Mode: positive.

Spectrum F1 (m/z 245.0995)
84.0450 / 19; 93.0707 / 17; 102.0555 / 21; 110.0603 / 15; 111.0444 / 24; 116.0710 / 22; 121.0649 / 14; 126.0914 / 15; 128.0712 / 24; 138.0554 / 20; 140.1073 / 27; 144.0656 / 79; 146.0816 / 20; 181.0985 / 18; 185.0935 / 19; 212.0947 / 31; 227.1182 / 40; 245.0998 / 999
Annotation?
Low-mass fragments fit 140.1073 C8H14NO+, 138.0554 C7H8NO2+, 126.0914 C7H12NO+, 121.0649 C8H9O+, 116.0710 C5H10NO2+, 110.0603 C6H8NO+, 102.0555 C4H8NO2+. Retention 61 s.

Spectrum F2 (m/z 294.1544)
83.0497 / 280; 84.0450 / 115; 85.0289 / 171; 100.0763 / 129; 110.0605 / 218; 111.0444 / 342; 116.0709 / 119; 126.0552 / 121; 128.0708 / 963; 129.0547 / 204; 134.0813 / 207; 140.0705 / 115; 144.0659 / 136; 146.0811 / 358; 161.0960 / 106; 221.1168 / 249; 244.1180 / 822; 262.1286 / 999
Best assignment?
C12H24NO7+; most likely C12H23NO7 as [M+H]+. No structure assigned. Retention 61 s.
Fragment ions: 83.0497 C5H7O+; 84.0450 C4H6NO+; 85.0289 C4H5O2+; 100.0763 C5H10NO+; 110.0605 C6H8NO+; 111.0444 C6H7O2+; 116.0709 C5H10NO2+; 126.0552 C6H8NO2+; 128.0708 C6H10NO2+; 129.0547 C6H9O3+; 134.0813 C5H12NO3+; 140.0705 C7H10NO2+; 144.0659 C6H10NO3+; 146.0811 C6H12NO3+; 161.0960 C11H13O+; 244.1180 C11H18NO5+; 262.1286 C11H20NO6+

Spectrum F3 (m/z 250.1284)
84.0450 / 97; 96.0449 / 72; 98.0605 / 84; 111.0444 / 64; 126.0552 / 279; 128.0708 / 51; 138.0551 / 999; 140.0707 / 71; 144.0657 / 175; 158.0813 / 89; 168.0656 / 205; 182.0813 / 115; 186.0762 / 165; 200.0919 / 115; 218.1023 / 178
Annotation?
Tentatively COC1OC(CO)C(OC)C(O)C1NC(C)=O or a related isomer (C10H19NO6, [M+H]+). Likely class: Organooxygen compounds. Retention 62 s.
Fragment ions: 84.0450 C4H6NO+; 96.0449 C5H6NO+; 98.0605 C5H8NO+; 111.0444 C6H7O2+; 126.0552 C6H8NO2+; 128.0708 C6H10NO2+; 138.0551 C7H8NO2+; 140.0707 C7H10NO2+; 144.0657 C6H10NO3+; 158.0813 C7H12NO3+; 168.0656 C8H10NO3+; 182.0813 C9H12NO3+; 186.0762 C8H12NO4+; 200.0919 C9H14NO4+; 218.1023 C9H16NO5+

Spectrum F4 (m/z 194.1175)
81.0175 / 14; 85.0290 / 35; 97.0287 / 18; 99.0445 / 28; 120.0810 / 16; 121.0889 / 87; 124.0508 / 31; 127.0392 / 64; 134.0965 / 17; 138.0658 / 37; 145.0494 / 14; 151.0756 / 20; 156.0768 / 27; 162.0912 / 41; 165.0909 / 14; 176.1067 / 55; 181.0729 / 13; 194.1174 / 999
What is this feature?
Precursor loses H2O to 176.1067, CH4O to 162.0912, C2H4O2 to 134.0965. Low-mass fragments fit 134.0965 C9H12N+, 124.0508 C5H6N3O+, 120.0810 C8H10N+, 99.0445 C5H7O2+, 97.0287 C5H5O2+, 85.0290 C4H5O2+. Often a marker: 120.0810 (phenylalanine immonium); isomers are possible. Retention 62 s.

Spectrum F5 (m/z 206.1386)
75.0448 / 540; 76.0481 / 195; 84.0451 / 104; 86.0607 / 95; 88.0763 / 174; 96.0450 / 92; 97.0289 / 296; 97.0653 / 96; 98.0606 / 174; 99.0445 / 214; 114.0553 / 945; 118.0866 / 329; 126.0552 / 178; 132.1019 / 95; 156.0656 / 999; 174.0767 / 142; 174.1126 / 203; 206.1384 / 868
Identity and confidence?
The ion is C9H20NO4+. Retention 63 s.

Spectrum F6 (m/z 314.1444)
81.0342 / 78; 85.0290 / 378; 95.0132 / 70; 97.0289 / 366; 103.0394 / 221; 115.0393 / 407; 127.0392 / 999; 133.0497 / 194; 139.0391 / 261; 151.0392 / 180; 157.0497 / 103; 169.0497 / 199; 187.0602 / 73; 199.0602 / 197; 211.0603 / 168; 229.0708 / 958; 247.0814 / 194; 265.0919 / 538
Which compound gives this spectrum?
Tentatively COC(=O)C1(OC)CC(O)C(O)C(C(O)C(O)CO)O1 or a related isomer (C11H20O9, [M+NH4]+). Likely class: Organooxygen compounds. Retention 64 s.
Structure candidates for C11H20O9 [M+NH4]+, most likely first: 0.20 COC(=O)C1(OC)CC(O)C(O)C(C(O)C(O)CO)O1; 0.80 other
Fragment ions: 81.0342 C5H5O+; 85.0290 C4H5O2+; 95.0132 C5H3O2+; 97.0289 C5H5O2+; 103.0394 C4H7O3+; 115.0393 C5H7O3+; 127.0392 C6H7O3+; 133.0497 C5H9O4+; 139.0391 C7H7O3+; 151.0392 C8H7O3+; 157.0497 C7H9O4+; 169.0497 C8H9O4+; 187.0602 C8H11O5+; 199.0602 C9H11O5+; 211.0603 C10H11O5+; 229.0708 C10H13O6+; 247.0814 C10H15O7+; 265.0919 C10H17O8+

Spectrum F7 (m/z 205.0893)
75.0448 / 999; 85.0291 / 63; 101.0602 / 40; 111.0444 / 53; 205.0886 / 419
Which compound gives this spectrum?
Low-mass fragments fit 85.0291 C4H5O2+. Retention 64 s.

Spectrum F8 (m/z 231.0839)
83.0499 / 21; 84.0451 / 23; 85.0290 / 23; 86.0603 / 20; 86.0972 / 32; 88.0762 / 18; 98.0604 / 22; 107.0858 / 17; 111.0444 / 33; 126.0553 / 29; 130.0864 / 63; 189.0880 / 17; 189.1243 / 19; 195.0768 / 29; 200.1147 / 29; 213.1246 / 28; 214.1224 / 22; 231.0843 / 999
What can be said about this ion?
Low-mass fragments fit 126.0553 C6H8NO2+, 107.0858 C8H11+, 98.0604 C5H8NO+, 88.0762 C4H10NO+, 86.0603 C4H8NO+. Retention 66 s.

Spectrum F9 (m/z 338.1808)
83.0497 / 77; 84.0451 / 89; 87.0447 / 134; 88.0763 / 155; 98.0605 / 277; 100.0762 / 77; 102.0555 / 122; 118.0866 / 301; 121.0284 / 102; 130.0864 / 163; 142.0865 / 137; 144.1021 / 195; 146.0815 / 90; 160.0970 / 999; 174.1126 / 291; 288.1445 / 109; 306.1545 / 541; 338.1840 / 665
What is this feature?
Precursor loses CH4O to 306.1545. Low-mass fragments fit 174.1126 C8H16NO3+, 160.0970 C7H14NO3+, 146.0815 C6H12NO3+, 144.1021 C7H14NO2+, 142.0865 C7H12NO2+, 130.0864 C6H12NO2+, 121.0284 C7H5O2+, 118.0866 C5H12NO2+, 102.0555 C4H8NO2+, 100.0762 C5H10NO+, 98.0605 C5H8NO+, 88.0763 C4H10NO+, 87.0447 C4H7O2+, 84.0451 C4H6NO+, 83.0497 C5H7O+. Retention 66 s.

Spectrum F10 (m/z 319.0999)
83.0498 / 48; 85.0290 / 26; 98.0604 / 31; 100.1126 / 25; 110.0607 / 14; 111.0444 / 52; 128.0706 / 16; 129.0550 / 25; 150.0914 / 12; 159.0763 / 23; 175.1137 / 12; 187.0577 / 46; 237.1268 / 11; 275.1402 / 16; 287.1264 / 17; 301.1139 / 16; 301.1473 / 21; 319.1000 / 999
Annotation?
C11H20NaO9+; most likely C11H20O9 as [M+Na]+. No structure assigned. Retention 67 s.

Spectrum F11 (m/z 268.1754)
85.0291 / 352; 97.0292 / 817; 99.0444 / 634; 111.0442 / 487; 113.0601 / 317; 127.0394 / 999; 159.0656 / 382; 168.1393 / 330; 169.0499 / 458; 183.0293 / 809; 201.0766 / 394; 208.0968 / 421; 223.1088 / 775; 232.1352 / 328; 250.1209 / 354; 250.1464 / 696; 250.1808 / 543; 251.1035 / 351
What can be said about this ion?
Tentative composition C11H26NO6+. This spectrum alone may not be enough to confirm it. Retention 69 s.

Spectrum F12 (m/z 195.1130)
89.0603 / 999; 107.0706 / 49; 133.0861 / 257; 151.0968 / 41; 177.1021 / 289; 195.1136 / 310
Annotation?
C10H15N2O2+; most likely C10H14N2O2 as [M+H]+. No structure assigned. Retention 70 s.
Structure candidates for C10H14N2O2 [M+H]+, most likely first: 0.11 O=C1C2CCCN2C(=O)C2CCCN12; 0.04 Laccarin, CC(O)=C1C(O)=NC2C1=NCCC2C; 0.85 other
Fragment ions: 177.1021 C10H13N2O+; 195.1136 C10H15N2O2+ (precursor)

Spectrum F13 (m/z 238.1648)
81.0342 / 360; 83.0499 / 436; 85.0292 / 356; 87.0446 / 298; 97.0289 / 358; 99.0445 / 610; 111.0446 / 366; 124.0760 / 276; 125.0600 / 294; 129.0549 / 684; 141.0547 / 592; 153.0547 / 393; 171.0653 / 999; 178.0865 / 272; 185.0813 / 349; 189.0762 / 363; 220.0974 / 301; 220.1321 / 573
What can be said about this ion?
Tentative composition C10H24NO5+. This ion alone may not settle the call. Retention 73 s.
Fragment ions: 81.0342 C5H5O+; 83.0499 C5H7O+; 85.0292 C4H5O2+; 87.0446 C4H7O2+; 97.0289 C5H5O2+; 99.0445 C5H7O2+; 111.0446 C6H7O2+; 124.0760 C7H10NO+; 125.0600 C7H9O2+; 129.0549 C6H9O3+

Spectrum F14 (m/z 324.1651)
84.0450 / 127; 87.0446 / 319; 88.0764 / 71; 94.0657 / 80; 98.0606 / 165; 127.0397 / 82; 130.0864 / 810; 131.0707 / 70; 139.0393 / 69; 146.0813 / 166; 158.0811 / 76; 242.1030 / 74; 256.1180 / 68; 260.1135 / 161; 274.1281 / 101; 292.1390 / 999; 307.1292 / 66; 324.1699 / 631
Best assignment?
Formula candidates: C13H26NO8+, score 0.88. Assuming C13H26NO8+: assigned ions: 292.1390 C12H22NO7+, 260.1135 C11H18NO6+, 256.1180 C12H18NO5+, 242.1030 C11H16NO5+, 158.0811 C7H12NO3+, 139.0393 C7H7O3+, 131.0707 C6H11O3+, 127.0397 C6H7O3+, 87.0446 C4H7O2+. Precursor loses CH4O to 292.1390. Retention 75 s.

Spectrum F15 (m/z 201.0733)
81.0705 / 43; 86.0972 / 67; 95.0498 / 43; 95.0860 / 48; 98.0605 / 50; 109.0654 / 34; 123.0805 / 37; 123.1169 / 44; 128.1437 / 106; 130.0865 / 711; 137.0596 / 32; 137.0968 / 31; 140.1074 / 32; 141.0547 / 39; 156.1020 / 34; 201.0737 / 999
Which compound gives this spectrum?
The ion is C7H14NaO5+. This scan alone may not settle the call. Retention 79 s.

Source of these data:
Source given for the study: environmental samples
Instrument: Q Exactive
Study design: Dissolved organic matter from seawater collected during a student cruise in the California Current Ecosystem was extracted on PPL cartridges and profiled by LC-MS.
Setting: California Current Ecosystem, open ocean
Extract: solid-phase extraction, PPL cartridge
Material: seawater dissolved organic matter
Title: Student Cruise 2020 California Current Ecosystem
Tags: DOM, Ocean, CCE
Accession: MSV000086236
